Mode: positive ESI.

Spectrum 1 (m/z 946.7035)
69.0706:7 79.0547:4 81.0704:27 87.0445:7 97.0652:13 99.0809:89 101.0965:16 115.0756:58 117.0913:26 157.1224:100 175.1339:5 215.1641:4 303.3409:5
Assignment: Ion formula probably C48H100NO16+. Confidence 0.57. Observed at 5.6 min.
Ranked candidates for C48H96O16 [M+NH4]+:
  C=CCOCC(C)OCC(C)OCC(C)OCC(C)OCC(C)OCC(C)OCC(C)OCC(C)OCC(C)OCC(C)OCC(C)OCC(C)OCC(C)OCC(C)OCC(C)O (in silico) 10%
  C=CCOC(C)COC(C)COC(C)COC(C)COC(C)COC(C)COC(C)COC(C)COC(C)COC(C)COC(C)COC(C)COC(C)COC(C)COC(C)CO (in silico) 4%
  other 86%
Peak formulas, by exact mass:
  69.0706 C5H9+
  79.0547 C6H7+
  81.0704 C6H9+
  87.0445 C4H7O2+
  97.0652 C6H9O+
  99.0809 C6H11O+
  101.0965 C6H13O+
  115.0756 C6H11O2+
  117.0913 C6H13O2+
  157.1224 C9H17O2+
  175.1339 C9H19O3+
  215.1641 C12H23O3+

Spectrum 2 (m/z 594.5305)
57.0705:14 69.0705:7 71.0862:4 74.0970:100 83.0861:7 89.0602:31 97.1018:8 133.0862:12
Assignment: Ion formula probably C33H72NO7+. Confidence 0.58. Observed at 5.8 min.
Peak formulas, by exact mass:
  57.0705 C4H9+
  69.0705 C5H9+
  71.0862 C5H11+
  83.0861 C6H11+
  97.1018 C7H13+

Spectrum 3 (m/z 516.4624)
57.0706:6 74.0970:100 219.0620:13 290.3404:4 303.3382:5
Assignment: Tentative formulas, best first: C30H62NO5+ (38% of fragment height). Low-mass fragments fit 74.0970 C4H12N+. Observed at 5.7 min.

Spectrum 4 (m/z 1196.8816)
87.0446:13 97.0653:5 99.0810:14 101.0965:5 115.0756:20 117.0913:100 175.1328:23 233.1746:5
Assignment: [M+NH4]+ of C60H122O21; best candidate, uncertain: CC(O)COC(C)COC(C)COC(C)COC(C)COC(C)COC(C)COC(C)COC(C)COC(C)COC(C)COC(C)COC(C)COC(C)COC(C)COC(C)COC(C)COC(C)COC(C)COC(C)CO. Confidence 0.66. Observed at 5.6 min.
Ranked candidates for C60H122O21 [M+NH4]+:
  CC(O)COC(C)COC(C)COC(C)COC(C)COC(C)COC(C)COC(C)COC(C)COC(C)COC(C)COC(C)COC(C)COC(C)COC(C)COC(C)COC(C)COC(C)COC(C)COC(C)CO 66%
  other 34%
Peak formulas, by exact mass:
  87.0446 C4H7O2+
  97.0653 C6H9O+
  99.0810 C6H11O+
  101.0965 C6H13O+
  115.0756 C6H11O2+
  117.0913 C6H13O2+
  175.1328 C9H19O3+
  233.1746 C12H25O4+

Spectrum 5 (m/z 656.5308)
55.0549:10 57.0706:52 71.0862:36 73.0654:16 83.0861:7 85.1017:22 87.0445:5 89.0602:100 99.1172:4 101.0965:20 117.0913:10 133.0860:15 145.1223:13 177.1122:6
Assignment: [M+NH4]+ of C34H70O10; probably CCCCCCCCCCCCCCCCOCCOCCOCCOCCOCCOCCOCCOCCOCCO or a near isomer. Class: Organooxygen compounds. Confidence 0.71. Observed at 5.7 min.
Ranked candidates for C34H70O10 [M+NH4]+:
  CCCCCCCCCCCCCCCCOCCOCCOCCOCCOCCOCCOCCOCCOCCO 71%
  other 29%
Peak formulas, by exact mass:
  55.0549 C4H7+
  57.0706 C4H9+
  71.0862 C5H11+
  73.0654 C4H9O+
  83.0861 C6H11+
  85.1017 C6H13+
  87.0445 C4H7O2+
  99.1172 C7H15+
  101.0965 C6H13O+
  117.0913 C6H13O2+
  145.1223 C8H17O2+

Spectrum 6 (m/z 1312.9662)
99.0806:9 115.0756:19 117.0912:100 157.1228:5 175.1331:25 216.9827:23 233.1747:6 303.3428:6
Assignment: [M+NH4]+ of C66H134O23; best candidate, uncertain: CC(O)COC(C)COC(C)COC(C)COC(C)COC(C)COC(C)COC(C)COC(C)COC(C)COC(C)COC(C)COC(C)COC(C)COC(C)COC(C)COC(C)COC(C)COC(C)COC(C)COC(C)COC(C)CO. Confidence 0.60. Observed at 5.7 min.
Ranked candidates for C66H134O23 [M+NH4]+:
  CC(O)COC(C)COC(C)COC(C)COC(C)COC(C)COC(C)COC(C)COC(C)COC(C)COC(C)COC(C)COC(C)COC(C)COC(C)COC(C)COC(C)COC(C)COC(C)COC(C)COC(C)COC(C)CO 60%
  other 40%
Peak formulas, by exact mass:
  99.0806 C6H11O+
  115.0756 C6H11O2+
  117.0912 C6H13O2+
  157.1228 C9H17O2+
  175.1331 C9H19O3+
  216.9827 C3H5O11+
  233.1747 C12H25O4+

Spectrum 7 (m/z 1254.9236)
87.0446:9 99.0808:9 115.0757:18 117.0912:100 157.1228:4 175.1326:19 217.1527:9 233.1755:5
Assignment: [M+NH4]+ of C63H128O22, probably CC(O)COC(C)COC(C)COC(C)COC(C)COC(C)COC(C)COC(C)COC(C)COC(C)COC(C)COC(C)COC(C)COC(C)COC(C)COC(C)COC(C)COC(C)COC(C)COC(C)COC(C)CO. Confidence 0.76. Observed at 5.6 min.
Ranked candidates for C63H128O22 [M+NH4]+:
  CC(O)COC(C)COC(C)COC(C)COC(C)COC(C)COC(C)COC(C)COC(C)COC(C)COC(C)COC(C)COC(C)COC(C)COC(C)COC(C)COC(C)COC(C)COC(C)COC(C)COC(C)CO 76%
  other 24%
Peak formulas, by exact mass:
  87.0446 C4H7O2+
  99.0808 C6H11O+
  115.0757 C6H11O2+
  117.0912 C6H13O2+
  157.1228 C9H17O2+
  175.1326 C9H19O3+
  233.1755 C12H25O4+

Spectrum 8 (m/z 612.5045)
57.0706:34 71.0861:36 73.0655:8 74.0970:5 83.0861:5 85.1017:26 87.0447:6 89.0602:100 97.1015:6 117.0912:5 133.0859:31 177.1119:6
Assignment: Tentatively CCCCCCCCCCCCOCCOCCOCCOCCOCCOCCOCCOCCOCCCC or a related isomer (C32H66O9, [M+NH4]+). Class: Organooxygen compounds. Confidence 0.66. Observed at 5.8 min.
Ranked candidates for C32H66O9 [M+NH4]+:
  CCCCCCCCCCCCOCCOCCOCCOCCOCCOCCOCCOCCOCCCC 66%
  CCCCCCCCCCCCCCCCOCCOCCOCCOCCOCCOCCOCCOCCO 4%
  other 30%
Peak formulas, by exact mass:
  57.0706 C4H9+
  71.0861 C5H11+
  73.0655 C4H9O+
  83.0861 C6H11+
  85.1017 C6H13+
  87.0447 C4H7O2+
  97.1015 C7H13+
  117.0912 C6H13O2+

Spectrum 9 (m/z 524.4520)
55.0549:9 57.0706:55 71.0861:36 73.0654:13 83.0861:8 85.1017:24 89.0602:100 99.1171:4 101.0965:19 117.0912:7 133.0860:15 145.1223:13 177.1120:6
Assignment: Tentatively CCCCCCCCCCCCCCCCOCCOCCOCCOCCOCCOCCO or a related isomer (C28H58O7, [M+NH4]+). Class: Organooxygen compounds. Confidence 0.65. Observed at 5.7 min.
Ranked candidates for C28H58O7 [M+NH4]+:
  CCCCCCCCCCCCCCCCOCCOCCOCCOCCOCCOCCO 65%
  other 35%
Peak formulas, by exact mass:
  55.0549 C4H7+
  57.0706 C4H9+
  71.0861 C5H11+
  73.0654 C4H9O+
  83.0861 C6H11+
  85.1017 C6H13+
  99.1171 C7H15+
  101.0965 C6H13O+
  117.0912 C6H13O2+
  145.1223 C8H17O2+

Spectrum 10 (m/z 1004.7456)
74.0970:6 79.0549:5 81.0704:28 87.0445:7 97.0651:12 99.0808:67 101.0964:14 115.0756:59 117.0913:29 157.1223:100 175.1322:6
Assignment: Low-mass fragments fit 157.1223 C9H17O2+, 117.0913 C6H13O2+, 115.0756 C6H11O2+, 101.0964 C6H13O+, 99.0808 C6H11O+, 97.0651 C6H9O+, 87.0445 C4H7O2+, 81.0704 C6H9+, 79.0549 C6H7+, 74.0970 C4H12N+. Observed at 5.6 min.

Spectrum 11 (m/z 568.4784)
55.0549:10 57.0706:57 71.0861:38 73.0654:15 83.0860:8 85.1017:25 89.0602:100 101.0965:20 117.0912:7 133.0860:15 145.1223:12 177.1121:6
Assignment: Tentatively CCCCCCCCCCCCOCCOCCOCCOCCOCCOCCOCCOCCCC or a related isomer (C30H62O8, [M+NH4]+). Class: Organooxygen compounds. Confidence 0.61. Observed at 5.7 min.
Ranked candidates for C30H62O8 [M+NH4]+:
  CCCCCCCCCCCCOCCOCCOCCOCCOCCOCCOCCOCCCC 61%
  other 39%
Peak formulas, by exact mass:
  55.0549 C4H7+
  57.0706 C4H9+
  71.0861 C5H11+
  73.0654 C4H9O+
  83.0860 C6H11+
  85.1017 C6H13+
  101.0965 C6H13O+
  117.0912 C6H13O2+
  145.1223 C8H17O2+

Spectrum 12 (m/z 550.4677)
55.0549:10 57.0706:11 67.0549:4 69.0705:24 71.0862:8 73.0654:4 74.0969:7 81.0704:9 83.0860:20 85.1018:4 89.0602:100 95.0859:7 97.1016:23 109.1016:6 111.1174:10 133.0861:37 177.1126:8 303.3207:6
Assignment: Tentatively CCCCCCCCC=CCCCCCCCCOCCOCCOCCOCCOCCOCCO or a related isomer (C30H60O7, [M+NH4]+). Confidence 0.63. Observed at 5.8 min.
Ranked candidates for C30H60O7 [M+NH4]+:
  CCCCCCCCC=CCCCCCCCCOCCOCCOCCOCCOCCOCCO 63%
  other 37%
Peak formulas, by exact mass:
  55.0549 C4H7+
  57.0706 C4H9+
  67.0549 C5H7+
  69.0705 C5H9+
  71.0862 C5H11+
  73.0654 C4H9O+
  81.0704 C6H9+
  83.0860 C6H11+
  85.1018 C6H13+
  95.0859 C7H11+
  97.1016 C7H13+
  109.1016 C8H13+
  111.1174 C8H15+

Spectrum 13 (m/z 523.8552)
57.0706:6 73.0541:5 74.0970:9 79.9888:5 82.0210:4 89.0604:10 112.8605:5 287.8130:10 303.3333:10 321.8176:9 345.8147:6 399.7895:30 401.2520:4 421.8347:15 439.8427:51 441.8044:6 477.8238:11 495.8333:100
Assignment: Reads as inorganic or metal-containing ion. Confidence 0.80. Observed at 5.5 min.

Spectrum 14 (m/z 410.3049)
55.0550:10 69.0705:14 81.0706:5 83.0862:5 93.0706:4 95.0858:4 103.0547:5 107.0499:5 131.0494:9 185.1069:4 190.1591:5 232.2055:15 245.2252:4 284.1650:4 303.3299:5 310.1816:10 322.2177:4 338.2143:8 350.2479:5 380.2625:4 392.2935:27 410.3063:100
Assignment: The ion is C27H40NO2+. Confidence 0.98. Observed at 5.5 min.
Peak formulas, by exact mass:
  55.0550 C4H7+
  69.0705 C5H9+
  81.0706 C6H9+
  83.0862 C6H11+
  93.0706 C7H9+
  95.0858 C7H11+
  103.0547 C8H7+
  107.0499 C7H7O+
  131.0494 C9H7O+
  190.1591 C13H20N+
  284.1650 C18H22NO2+
  310.1816 C20H24NO2+
  322.2177 C22H28NO+
  350.2479 C24H32NO+
  410.3063 C27H40NO2+ precursor

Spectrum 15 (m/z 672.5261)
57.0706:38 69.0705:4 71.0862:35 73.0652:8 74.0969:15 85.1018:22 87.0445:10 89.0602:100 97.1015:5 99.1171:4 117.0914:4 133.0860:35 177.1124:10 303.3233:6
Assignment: Tentatively CCCCCCCCCCCCCCOCCOCCOCCOCCOCCOCCOCCOCCOCCOCCO or a related isomer (C34H70O11, [M+NH4]+). Class: Organooxygen compounds. Confidence 0.59. Observed at 5.5 min.
Ranked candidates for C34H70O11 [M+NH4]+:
  CCCCCCCCCCCCCCOCCOCCOCCOCCOCCOCCOCCOCCOCCOCCO 59%
  other 41%
Peak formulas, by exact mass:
  57.0706 C4H9+
  69.0705 C5H9+
  71.0862 C5H11+
  73.0652 C4H9O+
  85.1018 C6H13+
  87.0445 C4H7O2+
  89.0602 C4H9O2+
  97.1015 C7H13+
  99.1171 C7H15+
  117.0914 C6H13O2+
  133.0860 C6H13O3+
  177.1124 C8H17O4+

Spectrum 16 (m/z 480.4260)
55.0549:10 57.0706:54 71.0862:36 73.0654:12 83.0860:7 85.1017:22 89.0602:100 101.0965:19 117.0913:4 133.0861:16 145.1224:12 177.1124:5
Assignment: Tentatively CCCCCCCCCCCCOCCOCCOCCOCCOCCOCCCC or a related isomer (C26H54O6, [M+NH4]+). Class: Organooxygen compounds. Confidence 0.69. Observed at 5.8 min.
Ranked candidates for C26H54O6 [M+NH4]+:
  CCCCCCCCCCCCOCCOCCOCCOCCOCCOCCCC 69%
  other 31%
Peak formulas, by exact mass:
  55.0549 C4H7+
  57.0706 C4H9+
  71.0862 C5H11+
  73.0654 C4H9O+
  83.0860 C6H11+
  85.1017 C6H13+
  101.0965 C6H13O+
  117.0913 C6H13O2+
  145.1224 C8H17O2+

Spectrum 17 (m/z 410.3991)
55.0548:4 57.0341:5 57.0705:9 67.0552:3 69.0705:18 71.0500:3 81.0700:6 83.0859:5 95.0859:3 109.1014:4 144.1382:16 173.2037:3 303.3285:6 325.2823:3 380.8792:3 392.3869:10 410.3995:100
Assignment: Likely formula C26H51NO2 ([M+H]+, ion C26H52NO2+). Confidence 0.82. Observed at 5.7 min.
Peak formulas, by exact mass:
  55.0548 C4H7+
  57.0341 C3H5O+
  57.0705 C4H9+
  67.0552 C5H7+
  69.0705 C5H9+
  71.0500 C4H7O+
  81.0700 C6H9+
  83.0859 C6H11+
  95.0859 C7H11+
  109.1014 C8H13+
  144.1382 C8H18NO+
  410.3995 C26H52NO2+ precursor

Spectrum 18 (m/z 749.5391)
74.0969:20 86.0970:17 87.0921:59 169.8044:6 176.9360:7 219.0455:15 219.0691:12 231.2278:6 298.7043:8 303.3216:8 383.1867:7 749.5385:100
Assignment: Low-mass fragments fit 87.0921 C4H11N2+, 86.0970 C5H12N+, 74.0969 C4H12N+. Commonly read as 86.0970 (leucine or isoleucine immonium), though other structures fit. Observed at 5.7 min.

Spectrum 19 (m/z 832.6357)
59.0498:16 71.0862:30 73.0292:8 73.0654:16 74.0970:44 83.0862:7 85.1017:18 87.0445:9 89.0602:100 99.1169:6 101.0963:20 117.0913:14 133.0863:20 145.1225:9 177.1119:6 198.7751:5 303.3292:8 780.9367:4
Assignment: Ion formula probably C42H90NO14+. Confidence 0.86. Observed at 5.7 min.
Peak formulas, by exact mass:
  59.0498 C3H7O+
  71.0862 C5H11+
  73.0292 C3H5O2+
  73.0654 C4H9O+
  83.0862 C6H11+
  85.1017 C6H13+
  87.0445 C4H7O2+
  89.0602 C4H9O2+
  99.1169 C7H15+
  101.0963 C6H13O+
  117.0913 C6H13O2+
  133.0863 C6H13O3+
  145.1225 C8H17O2+
  177.1119 C8H17O4+

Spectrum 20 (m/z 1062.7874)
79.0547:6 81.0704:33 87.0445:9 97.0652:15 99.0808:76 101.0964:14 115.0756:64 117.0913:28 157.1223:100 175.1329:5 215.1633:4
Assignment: Low-mass fragments fit 157.1223 C9H17O2+, 117.0913 C6H13O2+, 115.0756 C6H11O2+, 101.0964 C6H13O+, 99.0808 C6H11O+, 97.0652 C6H9O+, 87.0445 C4H7O2+, 81.0704 C6H9+, 79.0547 C6H7+. Observed at 5.7 min.

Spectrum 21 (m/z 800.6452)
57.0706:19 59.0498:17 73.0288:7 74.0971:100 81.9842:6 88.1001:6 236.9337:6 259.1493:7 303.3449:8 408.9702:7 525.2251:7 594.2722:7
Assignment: Low-mass fragments fit 74.0971 C4H12N+, 73.0288 C3H5O2+. Observed at 5.7 min.

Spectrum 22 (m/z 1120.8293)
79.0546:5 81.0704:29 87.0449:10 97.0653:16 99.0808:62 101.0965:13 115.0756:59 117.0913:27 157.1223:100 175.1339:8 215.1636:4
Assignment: Low-mass fragments fit 157.1223 C9H17O2+, 117.0913 C6H13O2+, 115.0756 C6H11O2+, 101.0965 C6H13O+, 99.0808 C6H11O+, 97.0653 C6H9O+, 81.0704 C6H9+. Observed at 5.8 min.

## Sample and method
Source given for the study: Staphylococcus
MS platform: Q Exactive HF
Preparation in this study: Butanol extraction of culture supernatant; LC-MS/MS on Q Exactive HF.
Study: Staphylococcus epidermidis antimicrobial peptides and heterologous BGC knockout
Keywords: Antimicrobial Peptides, Non-targeted Metabolomics
